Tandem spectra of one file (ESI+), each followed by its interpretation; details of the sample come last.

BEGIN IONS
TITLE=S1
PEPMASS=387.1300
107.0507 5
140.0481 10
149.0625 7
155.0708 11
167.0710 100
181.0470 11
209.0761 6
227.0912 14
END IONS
Tentative composition C17H23O10+. (p = 0.64). Elutes at 2.8 min.
Annotated peaks: 167.0710 C9H11O3+; 155.0708 C8H11O3+; 107.0507 C7H7O+

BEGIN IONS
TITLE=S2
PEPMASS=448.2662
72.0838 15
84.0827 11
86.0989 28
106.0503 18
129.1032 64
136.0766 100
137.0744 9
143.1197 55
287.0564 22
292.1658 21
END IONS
Fragments with one fitting formula: 136.0766 C8H10NO+, 129.1032 C6H13N2O+, 106.0503 C3H8NO3+. Possible markers: 136.0766 (tyrosine immonium). Elutes at 3.3 min.

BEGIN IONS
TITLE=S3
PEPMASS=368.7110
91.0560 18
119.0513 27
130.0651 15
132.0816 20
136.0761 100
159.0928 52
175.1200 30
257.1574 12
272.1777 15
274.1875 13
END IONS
Fragments with one fitting formula: 159.0928 C10H11N2+, 132.0816 C9H10N+. Possible markers: 159.0928 (tryptophan immonium). Elutes at 3.3 min.

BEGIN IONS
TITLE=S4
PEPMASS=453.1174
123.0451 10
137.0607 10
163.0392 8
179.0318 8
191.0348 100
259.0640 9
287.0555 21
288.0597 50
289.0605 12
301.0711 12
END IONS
Tentatively Cinchonain-Ib, O=C1CC(c2ccc(O)c(O)c2)c2c(cc(O)c3c2OC(c2ccc(O)c(O)c2)C(O)C3)O1 (C24H20O9, [M+H]+). Class: Flavonoids. (p = 0.63). Elutes at 3.6 min.
Annotated peaks: 301.0711 C16H13O6+ loss of C8H8O3; 287.0555 C15H11O6+ loss of C9H10O3; 191.0348 C10H7O4+; 163.0392 C9H7O3+; 137.0607 C8H9O2+; 123.0451 C7H7O2+
Chance of each structure for C24H20O9 [M+H]+: Cinchonain-Ib, O=C1CC(c2ccc(O)c(O)c2)c2c(cc(O)c3c2OC(c2ccc(O)c(O)c2)C(O)C3)O1 63%; cinchonain Id, O=C1CC(c2ccc(O)c(O)c2)c2c(O)cc3c(c2O1)CC(O)C(c1ccc(O)c(O)c1)O3 5%; O=C1CC(c2ccc(O)c(O)c2)c2c(cc3c(c2O)CC(O)C(c2ccc(O)c(O)c2)O3)O1 4%; none of these 28%

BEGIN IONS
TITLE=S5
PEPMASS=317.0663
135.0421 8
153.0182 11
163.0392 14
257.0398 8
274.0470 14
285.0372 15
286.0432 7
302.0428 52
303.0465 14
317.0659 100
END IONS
Tentative composition C16H13O7+. This spectrum alone may not be enough to confirm it. Elutes at 3.6 min.

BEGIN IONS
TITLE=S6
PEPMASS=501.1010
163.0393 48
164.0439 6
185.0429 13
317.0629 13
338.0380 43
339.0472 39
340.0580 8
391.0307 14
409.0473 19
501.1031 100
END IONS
The ion is C22H22NaO12+. Another ion of the same compound would help confirm this. Elutes at 3.6 min.

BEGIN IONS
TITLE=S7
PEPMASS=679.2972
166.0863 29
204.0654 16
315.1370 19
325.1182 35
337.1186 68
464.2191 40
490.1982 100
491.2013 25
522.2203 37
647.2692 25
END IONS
Tentatively Hv-NCC-1, COC(=O)C1C(=O)c2c([nH]c(Cc3[nH]c(C=O)c(C)c3CCO)c2C)C1c1[nH]c(CC2NC(=O)C(C(O)CO)=C2C)c(C)c1CCC(=O)O (C35H42N4O10, [M+H]+). Class: Tetrapyrroles and derivatives. (p = 0.68). Elutes at 3.9 min.
Annotated peaks: 522.2203 C32H30N2O5+•; 464.2191 C26H30N3O5+; 337.1186 C19H17N2O4+; 325.1182 C15H19NO7+•; 315.1370 C17H19N2O4+; 204.0654 C9H8N4O2+•; 166.0863 C7H10N4O+•
Chance of each structure for C35H42N4O10 [M+H]+: Hv-NCC-1, COC(=O)C1C(=O)c2c([nH]c(Cc3[nH]c(C=O)c(C)c3CCO)c2C)C1c1[nH]c(CC2NC(=O)C(C(O)CO)=C2C)c(C)c1CCC(=O)O 68%; none of these 32%

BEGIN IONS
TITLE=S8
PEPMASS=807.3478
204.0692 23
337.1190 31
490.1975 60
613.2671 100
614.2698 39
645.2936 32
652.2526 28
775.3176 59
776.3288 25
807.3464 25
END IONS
[M+H]+ of C41H50N4O13; a weak lead is C=CC1=C(C)C(Cc2[nH]c(C3c4[nH]c(Cc5[nH]c(C=O)c(C)c5CCOC5OC(CO)C(O)C(O)C5O)c(C)c4C(=O)C3C(=O)OC)c(CCC(=O)O)c2C)NC1=O or something close to it. Class: Tetrapyrroles and derivatives. (p = 0.60). Elutes at 4.3 min.
Annotated peaks: 807.3464 C41H51N4O13+ precursor; 776.3288 C40H48N4O12+•; 652.2526 C33H38N3O11+ loss of C8H13NO2; 490.1975 C24H30N2O9+•; 337.1190 C19H17N2O4+; 204.0692 C14H8N2+•
Chance of each structure for C41H50N4O13 [M+H]+: C=CC1=C(C)C(Cc2[nH]c(C3c4[nH]c(Cc5[nH]c(C=O)c(C)c5CCOC5OC(CO)C(O)C(O)C5O)c(C)c4C(=O)C3C(=O)OC)c(CCC(=O)O)c2C)NC1=O 60%; none of these 40%

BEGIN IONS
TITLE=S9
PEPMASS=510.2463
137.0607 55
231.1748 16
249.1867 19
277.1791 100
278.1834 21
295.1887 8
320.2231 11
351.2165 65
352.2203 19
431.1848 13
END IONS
Candidate ion formulas, none certain: C25H40N3O4S2+ (score 0.30, explains 96%). Elutes at 4.4 min.

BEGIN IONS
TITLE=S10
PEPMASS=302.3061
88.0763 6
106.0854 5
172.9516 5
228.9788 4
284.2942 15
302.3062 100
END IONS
Likely formula C18H39NO2 ([M+H]+, ion C18H40NO2+). Elutes at 6.0 min.

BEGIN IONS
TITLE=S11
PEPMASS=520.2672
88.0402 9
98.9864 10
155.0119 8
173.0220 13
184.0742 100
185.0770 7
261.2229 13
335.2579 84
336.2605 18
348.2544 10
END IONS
Probably LPS 18:3, C24H42NO9P, as [M+H]+. (p = 0.75). Elutes at 6.0 min.
Annotated peaks: 348.2544 C21H34NO3+ loss of C3H9O6P; 261.2229 C18H29O+; 184.0742 C5H15NO4P+; 173.0220 C3H10O6P+; 155.0119 C3H8O5P+; 88.0402 C3H6NO2+

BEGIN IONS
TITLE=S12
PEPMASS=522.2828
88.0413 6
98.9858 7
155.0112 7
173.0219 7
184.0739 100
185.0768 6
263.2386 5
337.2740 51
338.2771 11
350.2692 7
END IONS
A weak lead: LPS 18:2, C24H44NO9P, [M+H]+. (p = 0.65). Elutes at 6.3 min.
Annotated peaks: 337.2740 C21H37O3+ loss of C3H8NO6P; 263.2386 C18H31O+; 184.0739 C5H15NO4P+; 173.0219 C3H10O6P+; 155.0112 C3H8O5P+; 98.9858 H4O4P+

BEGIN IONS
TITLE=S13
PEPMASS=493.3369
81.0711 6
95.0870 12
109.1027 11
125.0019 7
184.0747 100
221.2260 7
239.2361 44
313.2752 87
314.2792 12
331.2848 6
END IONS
Losses from the precursor: C6H12O6 to 313.2752. Fragments with one fitting formula: 81.0711 C6H9+. Elutes at 6.5 min.

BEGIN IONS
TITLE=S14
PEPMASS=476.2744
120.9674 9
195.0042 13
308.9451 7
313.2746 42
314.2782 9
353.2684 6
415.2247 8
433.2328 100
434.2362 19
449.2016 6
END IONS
A weak lead: LPE 16:0, C21H44NO7P, [M+Na]+. Elutes at 6.6 min.

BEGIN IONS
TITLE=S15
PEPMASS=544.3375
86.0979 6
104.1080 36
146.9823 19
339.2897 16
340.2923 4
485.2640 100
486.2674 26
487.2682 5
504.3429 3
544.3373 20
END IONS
The ion is C26H52NNaO7P+. Elutes at 6.8 min.

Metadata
Source given for the study: food metagenome
MS platform: maXis
Preparation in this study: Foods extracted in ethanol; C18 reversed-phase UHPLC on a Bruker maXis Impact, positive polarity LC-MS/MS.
Study design: Untargeted LC-MS/MS metabolomics of simple and complex foods extracted in ethanol, part of a global food survey (plate 1). Samples were run at different dilutions alongside solvent blanks and standard mixes.
Method: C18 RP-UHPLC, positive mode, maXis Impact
Dose: 10x dilution
Extract: ethanol
Material: food
Data set: FOOD Project - Plate 1
Keywords: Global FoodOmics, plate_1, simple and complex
